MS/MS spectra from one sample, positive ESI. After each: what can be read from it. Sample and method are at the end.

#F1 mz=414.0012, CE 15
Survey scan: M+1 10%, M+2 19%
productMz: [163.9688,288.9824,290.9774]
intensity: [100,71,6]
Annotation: Reads as inorganic or metal-containing ion. Estimated probability 0.80. tR 8.4 min.

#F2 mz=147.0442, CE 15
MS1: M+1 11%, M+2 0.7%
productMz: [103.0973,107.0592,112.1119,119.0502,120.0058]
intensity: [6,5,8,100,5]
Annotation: Best ion formula, uncertain: C9H7O2+. This scan alone may not settle the call. tR 8.3 min.

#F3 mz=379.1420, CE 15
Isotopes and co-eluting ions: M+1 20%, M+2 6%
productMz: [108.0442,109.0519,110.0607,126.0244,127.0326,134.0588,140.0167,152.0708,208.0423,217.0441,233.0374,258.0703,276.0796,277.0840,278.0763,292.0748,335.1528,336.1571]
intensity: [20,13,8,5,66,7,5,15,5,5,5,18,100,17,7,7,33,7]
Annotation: Neutral losses: CO2 to 335.1528. Tentative formulas, best first: C17H23N4O4S+ (87% of fragment height). The first would be C17H22N4O4S as [M+H]+. If C17H23N4O4S+: assigned ions: 335.1528 C16H23N4O2S+, 292.0748 C13H14N3O3S+, 276.0796 C13H14N3O2S+, 258.0703 C13H12N3OS+, 233.0374 C11H9N2O2S+, 217.0441 C11H9N2OS+, 208.0423 C10H10NO2S+, 152.0708 C8H10NO2+, 140.0167 C6H6NOS+, 127.0326 C5H7N2S+, 110.0607 C6H8NO+, 108.0442 C6H6NO+. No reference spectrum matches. tR 8.0 min.

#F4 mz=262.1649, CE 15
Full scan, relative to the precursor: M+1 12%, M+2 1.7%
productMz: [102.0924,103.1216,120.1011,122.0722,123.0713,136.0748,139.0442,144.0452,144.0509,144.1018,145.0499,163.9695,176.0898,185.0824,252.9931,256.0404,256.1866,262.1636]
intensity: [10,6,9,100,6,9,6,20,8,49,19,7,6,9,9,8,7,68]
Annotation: By mass alone: 120.1011 C5H14NO2+. Tentative formulas, best first: C12H24NO5+ (47% of fragment height). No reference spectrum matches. tR 8.1 min.

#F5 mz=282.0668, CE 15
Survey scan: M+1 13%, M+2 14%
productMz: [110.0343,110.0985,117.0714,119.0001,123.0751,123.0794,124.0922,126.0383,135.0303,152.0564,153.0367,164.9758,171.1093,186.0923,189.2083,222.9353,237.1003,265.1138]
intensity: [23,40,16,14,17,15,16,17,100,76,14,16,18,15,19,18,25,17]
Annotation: By mass alone: 110.0343 C4H4N3O+. No confident formula. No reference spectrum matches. tR 7.8 min.

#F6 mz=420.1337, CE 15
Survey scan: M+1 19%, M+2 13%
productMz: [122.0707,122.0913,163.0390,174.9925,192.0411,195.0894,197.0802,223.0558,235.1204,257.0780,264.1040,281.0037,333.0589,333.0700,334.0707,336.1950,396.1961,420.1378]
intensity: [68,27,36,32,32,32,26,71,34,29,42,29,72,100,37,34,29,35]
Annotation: By mass alone: 122.0707 C6H8N3+. No confident formula. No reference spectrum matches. tR 7.0 min.

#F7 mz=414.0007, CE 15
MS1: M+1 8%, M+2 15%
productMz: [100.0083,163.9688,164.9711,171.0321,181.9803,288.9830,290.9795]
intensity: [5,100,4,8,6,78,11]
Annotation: Reads as inorganic or metal-containing ion. Estimated probability 0.80. tR 7.9 min.

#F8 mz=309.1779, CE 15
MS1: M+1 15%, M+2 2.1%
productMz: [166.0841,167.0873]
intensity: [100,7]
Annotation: Best ion formula, uncertain: C14H26N2NaO4+. This ion alone may not settle the call. Estimated probability 0.79. tR 7.2 min.
Peak formulas, by exact mass: 166.0841 = C7H13NNaO2+

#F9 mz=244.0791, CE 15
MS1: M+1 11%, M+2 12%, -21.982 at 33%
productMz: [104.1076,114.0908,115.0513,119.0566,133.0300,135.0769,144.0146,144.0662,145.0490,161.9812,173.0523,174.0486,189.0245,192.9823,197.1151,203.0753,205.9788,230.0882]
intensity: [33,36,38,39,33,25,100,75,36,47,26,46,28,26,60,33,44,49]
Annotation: By mass alone: 144.0662 C6H10NO3+, 104.1076 C5H14NO+. No confident formula. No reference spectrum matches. tR 7.6 min.

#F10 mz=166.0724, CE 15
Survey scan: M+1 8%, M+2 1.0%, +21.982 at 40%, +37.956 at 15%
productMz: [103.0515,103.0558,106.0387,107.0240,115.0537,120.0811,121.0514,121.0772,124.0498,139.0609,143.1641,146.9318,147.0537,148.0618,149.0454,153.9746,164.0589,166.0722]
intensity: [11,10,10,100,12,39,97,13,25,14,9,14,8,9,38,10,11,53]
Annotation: Best ion formula, uncertain: C6H8N5O+. Estimated probability 0.86. tR 7.0 min.
Peak formulas, by exact mass: 166.0722 = precursor; 149.0454 = C6H5N4O+; 148.0618 = C6H6N5+; 139.0609 = C5H7N4O+; 124.0498 = C5H6N3O+; 121.0514 = C5H5N4+; 107.0240 = C5H3N2O+
Chance of each structure for C6H7N5O [M+H]+: 7-MeG, Cn1cnc2nc(N)nc(O)c21 35%; 2-Pyrazinoylguanidine, NC(N)=NC(=O)c1cnccn1 8%; not listed 57%

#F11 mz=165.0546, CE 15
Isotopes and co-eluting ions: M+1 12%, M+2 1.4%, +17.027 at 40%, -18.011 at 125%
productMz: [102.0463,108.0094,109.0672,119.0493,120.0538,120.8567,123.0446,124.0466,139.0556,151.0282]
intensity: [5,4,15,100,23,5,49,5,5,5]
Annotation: Best ion formula, uncertain: C9H9O3+. Estimated probability 0.51. tR 8.3 min.
Peak formulas, by exact mass: 123.0446 = C7H7O2+; 119.0493 = C8H7O+

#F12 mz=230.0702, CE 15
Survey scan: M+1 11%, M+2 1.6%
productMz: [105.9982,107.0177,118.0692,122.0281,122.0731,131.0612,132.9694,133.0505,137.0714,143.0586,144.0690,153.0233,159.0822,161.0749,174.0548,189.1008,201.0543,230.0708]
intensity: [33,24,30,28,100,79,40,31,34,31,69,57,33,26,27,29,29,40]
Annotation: No confident formula. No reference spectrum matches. tR 7.0 min.

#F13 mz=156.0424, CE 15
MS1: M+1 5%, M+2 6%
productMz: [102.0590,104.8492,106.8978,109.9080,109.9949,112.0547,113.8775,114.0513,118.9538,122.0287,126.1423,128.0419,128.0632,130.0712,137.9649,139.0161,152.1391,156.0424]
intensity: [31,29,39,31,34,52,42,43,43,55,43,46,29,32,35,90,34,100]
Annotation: Neutral losses: NH3 to 139.0161. No confident formula. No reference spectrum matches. tR 7.3 min.

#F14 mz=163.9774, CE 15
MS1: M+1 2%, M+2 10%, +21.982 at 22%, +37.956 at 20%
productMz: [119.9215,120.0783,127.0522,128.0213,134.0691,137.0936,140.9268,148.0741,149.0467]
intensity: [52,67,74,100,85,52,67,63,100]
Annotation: Best ion formula, uncertain: C2H7KNO3S+. This ion alone may not settle the call. Some main peaks are unassigned, so the spectrum may be mixed. tR 8.0 min.

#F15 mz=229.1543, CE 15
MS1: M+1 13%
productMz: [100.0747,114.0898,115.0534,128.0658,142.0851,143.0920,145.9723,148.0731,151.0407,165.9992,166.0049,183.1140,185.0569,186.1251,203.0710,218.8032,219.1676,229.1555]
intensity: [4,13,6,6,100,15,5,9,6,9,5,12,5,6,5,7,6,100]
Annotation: Composition C11H21N2O3+; not identified further. This scan alone may not settle the call. tR 7.8 min.

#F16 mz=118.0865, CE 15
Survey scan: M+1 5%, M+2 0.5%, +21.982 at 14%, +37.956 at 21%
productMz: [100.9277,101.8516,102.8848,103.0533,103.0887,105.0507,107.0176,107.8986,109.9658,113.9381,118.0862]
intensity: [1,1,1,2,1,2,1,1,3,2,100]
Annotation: Best ion formula, uncertain: C5H12NO2+. This scan alone may not settle the call. tR 7.5 min.

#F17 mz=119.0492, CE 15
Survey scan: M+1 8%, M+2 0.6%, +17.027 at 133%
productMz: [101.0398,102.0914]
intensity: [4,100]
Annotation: Best ion formula, uncertain: C8H7O+. May be an in-source fragment. Some main peaks are unassigned, so the spectrum may be mixed. tR 8.2 min.

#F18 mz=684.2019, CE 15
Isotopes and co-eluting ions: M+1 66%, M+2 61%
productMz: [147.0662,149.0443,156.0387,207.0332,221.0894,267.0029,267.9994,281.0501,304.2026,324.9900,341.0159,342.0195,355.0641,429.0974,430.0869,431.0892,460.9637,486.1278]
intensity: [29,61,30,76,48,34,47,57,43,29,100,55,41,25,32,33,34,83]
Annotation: Reads as siloxane background ion. This scan alone may not settle the call. Estimated probability 0.93. tR 7.7 min.

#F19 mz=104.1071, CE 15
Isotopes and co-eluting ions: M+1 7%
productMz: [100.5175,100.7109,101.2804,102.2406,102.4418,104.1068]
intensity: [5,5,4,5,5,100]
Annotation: Best ion formula, uncertain: C5H14NO+. May be an in-source fragment. tR 7.5 min.

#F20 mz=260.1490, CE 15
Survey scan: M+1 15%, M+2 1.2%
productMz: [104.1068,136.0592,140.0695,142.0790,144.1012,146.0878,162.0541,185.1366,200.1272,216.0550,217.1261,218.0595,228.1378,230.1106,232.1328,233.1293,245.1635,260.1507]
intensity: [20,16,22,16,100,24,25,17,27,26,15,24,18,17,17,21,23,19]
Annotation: Best ion formula, uncertain: C12H22NO5+. This scan alone may not settle the call. tR 7.6 min.

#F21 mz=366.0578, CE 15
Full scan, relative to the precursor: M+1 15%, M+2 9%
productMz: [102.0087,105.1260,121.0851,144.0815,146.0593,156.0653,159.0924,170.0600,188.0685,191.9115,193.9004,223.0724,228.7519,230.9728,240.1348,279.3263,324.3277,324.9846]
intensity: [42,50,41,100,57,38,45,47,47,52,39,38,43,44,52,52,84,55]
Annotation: By mass alone: 144.0815 C10H10N+, 121.0851 C5H13O3+. No confident formula. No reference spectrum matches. tR 8.3 min.

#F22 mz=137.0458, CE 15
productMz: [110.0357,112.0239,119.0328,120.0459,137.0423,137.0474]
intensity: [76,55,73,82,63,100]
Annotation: Ion C5H5N4O+, likely [M+H]+ of C5H4N4O; structure open. tR 7.7 min.

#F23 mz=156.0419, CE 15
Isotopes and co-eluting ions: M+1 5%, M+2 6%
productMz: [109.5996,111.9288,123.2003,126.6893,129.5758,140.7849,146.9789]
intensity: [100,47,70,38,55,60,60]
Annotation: Best ion formula, uncertain: C5H11KNO2+. This ion alone may not settle the call. Some main peaks are unassigned, so the spectrum may be mixed. tR 7.6 min.

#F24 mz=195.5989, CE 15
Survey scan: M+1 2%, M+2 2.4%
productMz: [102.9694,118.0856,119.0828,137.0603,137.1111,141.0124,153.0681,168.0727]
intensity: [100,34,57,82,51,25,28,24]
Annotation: No confident formula. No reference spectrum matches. tR 7.4 min.

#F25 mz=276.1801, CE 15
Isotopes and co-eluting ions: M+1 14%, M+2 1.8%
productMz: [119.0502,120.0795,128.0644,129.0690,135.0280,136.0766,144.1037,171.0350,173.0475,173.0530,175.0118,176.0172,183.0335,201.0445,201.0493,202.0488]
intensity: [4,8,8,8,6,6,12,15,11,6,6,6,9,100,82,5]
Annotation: No confident formula. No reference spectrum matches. tR 7.1 min.

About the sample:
MS platform: Waters SYNAPT G2-S
